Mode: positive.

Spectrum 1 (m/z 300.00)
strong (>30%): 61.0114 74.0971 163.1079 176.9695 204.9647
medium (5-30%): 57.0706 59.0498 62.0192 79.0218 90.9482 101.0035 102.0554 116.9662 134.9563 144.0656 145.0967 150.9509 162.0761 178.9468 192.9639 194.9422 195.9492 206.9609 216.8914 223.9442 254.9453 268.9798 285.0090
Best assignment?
Likely inorganic or metal-containing ion. This scan alone may not settle the call. Estimated probability 0.78. Retention time: 53 s.

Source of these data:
Mass spectrometer: Q Exactive HF
Preparation in this study: Natural product mixture at 5 ug/mL; Q Exactive HF; acquisition modes DDA, DIA (SWATH-like) and AIF.
Run type: standard
Material: mixture of natural product standards
Dose: 5 ug/mL
Method: data-independent acquisition (DIA/SWATH), Q Exactive HF
Dataset: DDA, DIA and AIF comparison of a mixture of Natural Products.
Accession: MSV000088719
